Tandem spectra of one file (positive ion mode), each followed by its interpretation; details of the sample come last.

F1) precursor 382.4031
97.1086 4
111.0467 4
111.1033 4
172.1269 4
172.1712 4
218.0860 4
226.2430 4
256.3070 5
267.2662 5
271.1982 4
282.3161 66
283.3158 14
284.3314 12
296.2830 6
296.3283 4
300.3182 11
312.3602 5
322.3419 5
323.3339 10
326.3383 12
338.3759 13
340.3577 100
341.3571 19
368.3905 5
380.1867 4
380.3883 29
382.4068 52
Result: Ion C25H52NO+, likely [M+H]+ of C25H51NO; structure open. It comes off at 562 s.
Annotated peaks: 282.3161 C19H40N+; 284.3314 C19H42N+ (C6H10O lost); 323.3339 C22H43O+ (C3H9N lost); 340.3577 C22H46NO+ (C3H6 lost); 368.3905 C24H50NO+ (CH2 lost); 382.4068 precursor

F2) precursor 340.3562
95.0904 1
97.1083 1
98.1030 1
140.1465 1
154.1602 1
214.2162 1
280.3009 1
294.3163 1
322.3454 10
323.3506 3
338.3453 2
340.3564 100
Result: Ion formula C22H46NO+; adduct and structure open. It comes off at 562 s.

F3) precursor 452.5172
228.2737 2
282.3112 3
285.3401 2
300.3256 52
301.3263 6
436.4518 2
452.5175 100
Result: Best ion formula, uncertain: C31H66N+. It comes off at 568 s.

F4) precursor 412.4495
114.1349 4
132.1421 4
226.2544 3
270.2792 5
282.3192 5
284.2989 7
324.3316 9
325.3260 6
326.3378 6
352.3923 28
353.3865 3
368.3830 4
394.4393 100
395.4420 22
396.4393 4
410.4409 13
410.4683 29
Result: Best ion formula, uncertain: C27H58NO+. A better scan would help confirm this. It comes off at 571 s.

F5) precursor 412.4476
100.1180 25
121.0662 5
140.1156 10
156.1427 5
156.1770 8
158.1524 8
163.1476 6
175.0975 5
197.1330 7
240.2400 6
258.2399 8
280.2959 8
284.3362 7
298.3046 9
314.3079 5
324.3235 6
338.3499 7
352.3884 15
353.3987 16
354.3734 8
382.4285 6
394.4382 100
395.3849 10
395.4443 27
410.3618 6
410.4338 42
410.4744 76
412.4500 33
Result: Best ion formula, uncertain: C27H58NO+. A better scan would help confirm this. It comes off at 579 s.

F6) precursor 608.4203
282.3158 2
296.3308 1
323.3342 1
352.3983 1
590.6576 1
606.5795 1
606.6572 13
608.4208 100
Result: Best ion formula, uncertain: C36H60NNaO3P+. Another ion of the same compound would help confirm this. It comes off at 580 s.

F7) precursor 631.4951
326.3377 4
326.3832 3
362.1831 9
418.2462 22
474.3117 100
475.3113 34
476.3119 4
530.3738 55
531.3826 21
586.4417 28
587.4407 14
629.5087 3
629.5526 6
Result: Best ion formula, uncertain: C37H68NaO6+. A better scan would help confirm this. Some main peaks are unassigned, so the spectrum may be mixed. It comes off at 582 s.

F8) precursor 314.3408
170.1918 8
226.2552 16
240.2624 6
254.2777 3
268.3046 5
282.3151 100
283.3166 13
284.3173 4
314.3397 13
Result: Mass differences fit CH4O to 282.3151. Tentative formulas, best first: C20H44NO+ (43% of fragment height). If right, neutral C20H43NO, [M+H]+. If C20H44NO+: peaks explained: 282.3151 C19H40N+, 226.2552 C15H32N+, 170.1918 C11H24N+. It comes off at 587 s.

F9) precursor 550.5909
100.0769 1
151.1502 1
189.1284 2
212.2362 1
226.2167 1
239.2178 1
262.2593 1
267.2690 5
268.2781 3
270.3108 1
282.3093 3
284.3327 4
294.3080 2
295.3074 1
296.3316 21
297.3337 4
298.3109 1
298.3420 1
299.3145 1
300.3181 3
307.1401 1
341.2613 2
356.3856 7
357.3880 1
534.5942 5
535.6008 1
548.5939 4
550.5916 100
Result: Best ion formula, uncertain: C37H76NO+. It comes off at 587 s.
Annotated peaks: 100.0769 C5H10NO+; 151.1502 C11H19+; 226.2167 C14H28NO+; 267.2690 C18H35O+; 284.3327 C19H42N+; 296.3316 C20H42N+; 298.3109 C19H40NO+; 550.5916 precursor

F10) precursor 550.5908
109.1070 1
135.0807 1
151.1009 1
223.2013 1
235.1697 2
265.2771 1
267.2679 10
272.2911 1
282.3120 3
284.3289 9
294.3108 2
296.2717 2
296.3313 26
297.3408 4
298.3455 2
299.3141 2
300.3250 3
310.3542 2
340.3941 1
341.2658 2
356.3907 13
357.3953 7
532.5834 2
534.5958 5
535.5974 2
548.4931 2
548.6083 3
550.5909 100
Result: Best ion formula, uncertain: C37H76NO+. A better scan would help confirm this. It comes off at 588 s.
Annotated peaks: 267.2679 C18H35O+; 296.3313 C20H42N+; 340.3941 C23H50N+; 356.3907 C23H50NO+; 532.5834 C37H74N+ (H2O lost); 550.5909 precursor

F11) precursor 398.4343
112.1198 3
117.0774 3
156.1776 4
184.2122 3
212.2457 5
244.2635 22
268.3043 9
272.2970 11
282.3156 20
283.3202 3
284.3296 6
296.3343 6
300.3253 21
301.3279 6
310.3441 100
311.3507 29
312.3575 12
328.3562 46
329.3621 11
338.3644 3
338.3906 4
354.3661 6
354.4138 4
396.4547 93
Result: Best ion formula, uncertain: C26H56NO+. A better scan would help confirm this. It comes off at 590 s.

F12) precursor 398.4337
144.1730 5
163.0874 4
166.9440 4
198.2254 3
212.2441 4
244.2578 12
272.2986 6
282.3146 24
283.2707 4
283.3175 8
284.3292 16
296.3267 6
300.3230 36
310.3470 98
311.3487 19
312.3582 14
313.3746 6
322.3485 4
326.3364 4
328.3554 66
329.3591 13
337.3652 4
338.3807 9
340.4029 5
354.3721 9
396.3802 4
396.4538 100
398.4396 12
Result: Best ion formula, uncertain: C26H56NO+. A better scan would help confirm this. It comes off at 593 s.

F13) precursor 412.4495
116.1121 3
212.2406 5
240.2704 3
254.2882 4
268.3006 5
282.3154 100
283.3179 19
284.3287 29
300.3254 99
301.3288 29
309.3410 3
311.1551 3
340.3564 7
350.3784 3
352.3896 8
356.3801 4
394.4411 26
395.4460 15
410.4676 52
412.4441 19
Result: Best ion formula, uncertain: C27H58NO+. A better scan would help confirm this. It comes off at 597 s.
Annotated peaks: 268.3006 C18H38N+; 282.3154 C19H40N+; 300.3254 C19H42NO+; 394.4411 C27H56N+ (H2O lost)

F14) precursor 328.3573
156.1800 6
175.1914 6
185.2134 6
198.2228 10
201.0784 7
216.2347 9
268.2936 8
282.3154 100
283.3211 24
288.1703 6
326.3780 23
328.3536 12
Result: Best ion formula, uncertain: C21H46NO+. It comes off at 601 s.
Annotated peaks: 198.2228 C13H28N+; 216.2347 C13H30NO+; 282.3154 C19H40N+ (C2H6O lost)

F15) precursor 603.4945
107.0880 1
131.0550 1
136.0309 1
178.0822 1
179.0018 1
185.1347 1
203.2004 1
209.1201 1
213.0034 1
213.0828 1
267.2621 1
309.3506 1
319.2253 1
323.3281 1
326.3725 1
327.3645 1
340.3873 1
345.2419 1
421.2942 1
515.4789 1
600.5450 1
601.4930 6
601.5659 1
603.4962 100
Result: Best ion formula, uncertain: C38H67O5+. A better scan would help confirm this. It comes off at 605 s.

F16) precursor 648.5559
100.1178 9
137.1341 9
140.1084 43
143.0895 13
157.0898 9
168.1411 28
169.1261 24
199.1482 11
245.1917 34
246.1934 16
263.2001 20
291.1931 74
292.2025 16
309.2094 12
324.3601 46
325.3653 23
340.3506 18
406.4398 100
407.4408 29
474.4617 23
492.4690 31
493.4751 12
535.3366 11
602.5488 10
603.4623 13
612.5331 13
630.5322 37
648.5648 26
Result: Ion formula C40H74NO5+; adduct and structure open. A better scan would help confirm this. It comes off at 605 s.

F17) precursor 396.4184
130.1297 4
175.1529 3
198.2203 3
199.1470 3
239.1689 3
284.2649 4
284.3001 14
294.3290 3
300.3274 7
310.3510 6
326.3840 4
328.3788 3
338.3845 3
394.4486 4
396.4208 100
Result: Best ion formula, uncertain: C26H54NO+. A better scan would help confirm this. It comes off at 609 s.

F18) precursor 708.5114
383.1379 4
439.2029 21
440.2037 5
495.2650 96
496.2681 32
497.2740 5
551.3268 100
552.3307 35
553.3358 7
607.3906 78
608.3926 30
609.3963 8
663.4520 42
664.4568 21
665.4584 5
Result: Tentative formulas, best first: C37H75NO9P+ (80% of fragment height). It comes off at 610 s.

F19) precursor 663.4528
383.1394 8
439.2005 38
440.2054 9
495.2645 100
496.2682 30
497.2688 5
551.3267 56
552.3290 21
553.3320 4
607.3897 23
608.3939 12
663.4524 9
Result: Best ion formula, uncertain: C42H64O4P+. Another ion of the same compound would help confirm this. It comes off at 612 s.

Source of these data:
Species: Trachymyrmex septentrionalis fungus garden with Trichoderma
MS platform: impact
Extract: dichloromethane-methanol 2:1
Treatment: Trichoderma sp. JKS1884
Material: fungus garden
Title: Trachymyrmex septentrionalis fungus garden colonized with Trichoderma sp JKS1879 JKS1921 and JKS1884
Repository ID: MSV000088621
